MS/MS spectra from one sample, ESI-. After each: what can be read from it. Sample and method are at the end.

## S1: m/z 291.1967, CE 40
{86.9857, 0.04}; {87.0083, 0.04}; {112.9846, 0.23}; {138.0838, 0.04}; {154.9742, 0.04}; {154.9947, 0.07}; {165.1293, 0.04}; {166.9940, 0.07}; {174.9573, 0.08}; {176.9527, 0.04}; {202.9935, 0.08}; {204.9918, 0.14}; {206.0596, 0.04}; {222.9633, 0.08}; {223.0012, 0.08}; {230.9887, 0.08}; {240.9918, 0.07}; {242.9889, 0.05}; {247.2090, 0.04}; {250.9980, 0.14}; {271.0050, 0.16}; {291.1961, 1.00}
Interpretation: The ion is C18H27O3-. Another ion of the same compound would help confirm this. The spectrum may be mixed. RT 429 s.

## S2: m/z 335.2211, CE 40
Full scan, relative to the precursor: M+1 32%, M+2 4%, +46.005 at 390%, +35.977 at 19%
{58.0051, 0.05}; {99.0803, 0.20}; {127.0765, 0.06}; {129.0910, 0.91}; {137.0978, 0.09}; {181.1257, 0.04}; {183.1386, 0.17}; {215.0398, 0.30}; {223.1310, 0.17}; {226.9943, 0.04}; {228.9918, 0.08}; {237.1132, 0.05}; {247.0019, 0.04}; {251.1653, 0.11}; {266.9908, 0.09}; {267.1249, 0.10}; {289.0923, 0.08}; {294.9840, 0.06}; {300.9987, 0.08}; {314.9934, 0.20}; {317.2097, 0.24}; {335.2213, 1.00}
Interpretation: Likely formula C20H32O4 ([M-H]-, ion C20H31O4-). RT 432 s.

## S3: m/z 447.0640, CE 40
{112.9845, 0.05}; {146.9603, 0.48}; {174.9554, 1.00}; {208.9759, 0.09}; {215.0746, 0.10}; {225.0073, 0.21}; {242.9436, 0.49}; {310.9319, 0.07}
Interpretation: Likely inorganic or metal-containing ion. The spectrum may be mixed. RT 427 s.

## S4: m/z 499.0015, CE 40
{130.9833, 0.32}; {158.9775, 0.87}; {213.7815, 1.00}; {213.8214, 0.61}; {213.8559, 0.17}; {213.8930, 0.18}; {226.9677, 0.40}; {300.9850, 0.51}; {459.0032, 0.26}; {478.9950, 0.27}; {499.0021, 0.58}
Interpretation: Likely inorganic or metal-containing ion. The spectrum may be mixed. RT 431 s.

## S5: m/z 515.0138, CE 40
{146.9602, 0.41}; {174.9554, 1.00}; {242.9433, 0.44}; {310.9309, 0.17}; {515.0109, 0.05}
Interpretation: Likely inorganic or metal-containing ion. The spectrum may be mixed. RT 426 s.

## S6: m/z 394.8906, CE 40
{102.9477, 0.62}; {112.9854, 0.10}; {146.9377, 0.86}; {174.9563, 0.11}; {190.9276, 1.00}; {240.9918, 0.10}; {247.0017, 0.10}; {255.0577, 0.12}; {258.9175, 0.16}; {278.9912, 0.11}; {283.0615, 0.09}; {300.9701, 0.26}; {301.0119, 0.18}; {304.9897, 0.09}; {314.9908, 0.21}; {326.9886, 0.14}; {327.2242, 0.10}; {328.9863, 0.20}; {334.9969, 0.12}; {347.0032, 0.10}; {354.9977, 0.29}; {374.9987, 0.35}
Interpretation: Likely inorganic or metal-containing ion. This scan alone may not settle the call. The spectrum may be mixed. RT 428 s.

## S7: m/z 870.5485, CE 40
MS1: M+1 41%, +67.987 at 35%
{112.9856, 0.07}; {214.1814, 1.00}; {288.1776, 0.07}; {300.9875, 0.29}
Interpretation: Best ion formula, uncertain: C44H82NNaO12P-. Another ion of the same compound would help confirm this. RT 429 s.

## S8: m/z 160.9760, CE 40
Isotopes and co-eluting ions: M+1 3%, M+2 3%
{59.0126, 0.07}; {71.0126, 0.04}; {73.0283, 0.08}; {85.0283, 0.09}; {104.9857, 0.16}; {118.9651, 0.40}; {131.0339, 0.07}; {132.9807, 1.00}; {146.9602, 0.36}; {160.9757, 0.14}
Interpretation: Neutral losses: CO to 132.9807, C2H2O to 118.9651. No confident formula. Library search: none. RT 426 s.

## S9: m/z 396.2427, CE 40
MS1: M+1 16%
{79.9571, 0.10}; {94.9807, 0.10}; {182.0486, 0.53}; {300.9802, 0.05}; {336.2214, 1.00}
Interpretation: Best ion formula, uncertain: C18H38NO6S-. Another ion of the same compound would help confirm this. RT 427 s.

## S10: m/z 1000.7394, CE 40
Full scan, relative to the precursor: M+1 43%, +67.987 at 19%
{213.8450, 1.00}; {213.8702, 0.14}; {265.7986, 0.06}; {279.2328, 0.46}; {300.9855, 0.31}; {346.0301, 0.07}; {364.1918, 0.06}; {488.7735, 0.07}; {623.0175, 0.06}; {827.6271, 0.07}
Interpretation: Best ion formula, uncertain: C59H103NO9P-. This scan alone may not settle the call. Much of the strong signal is not assigned to this ion. RT 427 s.

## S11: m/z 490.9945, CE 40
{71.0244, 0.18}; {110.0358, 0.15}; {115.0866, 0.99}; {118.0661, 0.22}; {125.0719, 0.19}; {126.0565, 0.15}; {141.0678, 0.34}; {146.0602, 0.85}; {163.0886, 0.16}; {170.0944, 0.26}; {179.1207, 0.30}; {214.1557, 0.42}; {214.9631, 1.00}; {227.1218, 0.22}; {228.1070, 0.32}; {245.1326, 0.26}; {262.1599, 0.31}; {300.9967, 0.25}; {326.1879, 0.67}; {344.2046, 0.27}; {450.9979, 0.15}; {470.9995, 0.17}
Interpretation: No confident formula. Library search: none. The spectrum may be mixed. RT 426 s.

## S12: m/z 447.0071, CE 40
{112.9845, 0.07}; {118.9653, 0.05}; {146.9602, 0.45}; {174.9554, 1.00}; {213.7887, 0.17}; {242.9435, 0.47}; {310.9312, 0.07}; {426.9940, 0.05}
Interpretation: Likely inorganic or metal-containing ion. The spectrum may be mixed. RT 423 s.

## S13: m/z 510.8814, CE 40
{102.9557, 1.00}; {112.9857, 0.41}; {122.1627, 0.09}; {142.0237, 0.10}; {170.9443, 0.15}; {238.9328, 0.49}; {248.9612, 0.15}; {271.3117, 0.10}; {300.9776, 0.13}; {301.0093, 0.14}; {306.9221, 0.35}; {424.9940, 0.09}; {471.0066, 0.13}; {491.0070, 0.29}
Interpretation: Likely inorganic or metal-containing ion. The spectrum may be mixed. RT 423 s.

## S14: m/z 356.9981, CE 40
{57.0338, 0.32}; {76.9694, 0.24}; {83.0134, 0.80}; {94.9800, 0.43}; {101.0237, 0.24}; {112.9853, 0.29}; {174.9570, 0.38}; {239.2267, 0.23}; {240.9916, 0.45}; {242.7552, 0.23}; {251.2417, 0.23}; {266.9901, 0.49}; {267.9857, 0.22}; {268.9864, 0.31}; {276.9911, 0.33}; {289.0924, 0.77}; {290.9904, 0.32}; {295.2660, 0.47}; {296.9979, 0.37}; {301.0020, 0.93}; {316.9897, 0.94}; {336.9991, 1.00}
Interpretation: No confident formula. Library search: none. The spectrum may be mixed. RT 430 s.

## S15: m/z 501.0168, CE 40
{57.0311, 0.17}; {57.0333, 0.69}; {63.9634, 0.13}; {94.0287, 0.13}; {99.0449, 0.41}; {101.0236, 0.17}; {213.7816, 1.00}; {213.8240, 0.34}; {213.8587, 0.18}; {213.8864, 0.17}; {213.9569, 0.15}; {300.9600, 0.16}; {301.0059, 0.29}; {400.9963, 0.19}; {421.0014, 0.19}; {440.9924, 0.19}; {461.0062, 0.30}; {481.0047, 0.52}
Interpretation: No confident formula. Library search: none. The spectrum may be mixed. RT 424 s.

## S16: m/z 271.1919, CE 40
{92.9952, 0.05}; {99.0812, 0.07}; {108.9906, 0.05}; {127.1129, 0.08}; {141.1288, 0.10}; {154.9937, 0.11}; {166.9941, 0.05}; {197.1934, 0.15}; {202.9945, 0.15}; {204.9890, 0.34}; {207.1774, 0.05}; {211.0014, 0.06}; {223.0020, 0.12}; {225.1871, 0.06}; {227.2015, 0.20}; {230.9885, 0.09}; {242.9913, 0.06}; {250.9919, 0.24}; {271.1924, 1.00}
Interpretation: Neutral losses: CO2 to 227.2015. No confident formula. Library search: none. The spectrum may be mixed. RT 423 s.

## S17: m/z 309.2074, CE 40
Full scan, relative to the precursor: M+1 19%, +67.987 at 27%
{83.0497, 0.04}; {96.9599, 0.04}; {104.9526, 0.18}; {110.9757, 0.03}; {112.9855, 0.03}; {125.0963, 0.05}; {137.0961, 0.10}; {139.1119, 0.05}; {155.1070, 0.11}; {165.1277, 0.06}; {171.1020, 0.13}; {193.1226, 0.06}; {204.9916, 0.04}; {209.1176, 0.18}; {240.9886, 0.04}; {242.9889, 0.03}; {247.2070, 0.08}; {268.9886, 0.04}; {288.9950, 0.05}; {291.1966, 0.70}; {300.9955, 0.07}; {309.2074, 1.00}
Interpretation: No confident formula. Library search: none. RT 429 s.

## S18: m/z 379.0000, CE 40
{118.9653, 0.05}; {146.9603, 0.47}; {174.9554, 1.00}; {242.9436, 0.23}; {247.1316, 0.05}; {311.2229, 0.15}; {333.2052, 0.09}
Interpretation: Likely inorganic or metal-containing ion. The spectrum may be mixed. RT 424 s.

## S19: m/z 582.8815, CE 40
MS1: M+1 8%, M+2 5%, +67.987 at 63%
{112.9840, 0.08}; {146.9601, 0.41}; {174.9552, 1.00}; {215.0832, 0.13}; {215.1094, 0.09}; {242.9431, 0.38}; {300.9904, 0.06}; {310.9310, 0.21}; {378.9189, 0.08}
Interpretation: Likely inorganic or metal-containing ion. RT 423 s.

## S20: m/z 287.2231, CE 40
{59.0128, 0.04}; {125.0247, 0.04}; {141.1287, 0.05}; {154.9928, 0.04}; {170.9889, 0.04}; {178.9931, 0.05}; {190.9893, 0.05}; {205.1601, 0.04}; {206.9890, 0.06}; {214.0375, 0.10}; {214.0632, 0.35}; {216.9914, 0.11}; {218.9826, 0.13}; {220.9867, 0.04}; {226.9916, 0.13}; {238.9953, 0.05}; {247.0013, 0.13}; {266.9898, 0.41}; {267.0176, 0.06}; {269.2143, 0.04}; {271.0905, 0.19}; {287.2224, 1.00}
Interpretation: No confident formula. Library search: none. The spectrum may be mixed. RT 423 s.

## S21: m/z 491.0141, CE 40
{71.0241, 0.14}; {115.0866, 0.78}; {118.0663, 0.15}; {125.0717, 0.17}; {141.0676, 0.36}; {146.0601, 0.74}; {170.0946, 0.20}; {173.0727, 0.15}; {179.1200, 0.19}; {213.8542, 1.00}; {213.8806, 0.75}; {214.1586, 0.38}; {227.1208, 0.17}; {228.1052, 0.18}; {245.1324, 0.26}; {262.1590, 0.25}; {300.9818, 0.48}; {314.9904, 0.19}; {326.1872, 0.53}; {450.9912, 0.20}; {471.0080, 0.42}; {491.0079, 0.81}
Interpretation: No confident formula. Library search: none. The spectrum may be mixed. RT 426 s.

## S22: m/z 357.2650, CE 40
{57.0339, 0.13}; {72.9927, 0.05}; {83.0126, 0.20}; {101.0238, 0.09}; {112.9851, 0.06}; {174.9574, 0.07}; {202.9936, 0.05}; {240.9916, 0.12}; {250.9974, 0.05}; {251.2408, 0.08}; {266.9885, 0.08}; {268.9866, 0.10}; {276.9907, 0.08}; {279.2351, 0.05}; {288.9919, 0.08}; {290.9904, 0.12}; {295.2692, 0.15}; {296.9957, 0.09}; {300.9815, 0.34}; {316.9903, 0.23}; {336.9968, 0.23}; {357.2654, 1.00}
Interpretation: No confident formula. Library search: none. The spectrum may be mixed. RT 426 s.

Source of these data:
Species: Triticum aestivum
Acquired on: Thermo Q Exactive HF-X Orbitrap
Study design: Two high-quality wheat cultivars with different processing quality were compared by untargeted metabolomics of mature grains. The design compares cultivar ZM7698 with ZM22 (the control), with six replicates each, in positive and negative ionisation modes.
This injection: strain: Zhengmai 7698; method: negative polarity, C18; material: grain; extract: 80% methanol; sample source: wheat grains
Study: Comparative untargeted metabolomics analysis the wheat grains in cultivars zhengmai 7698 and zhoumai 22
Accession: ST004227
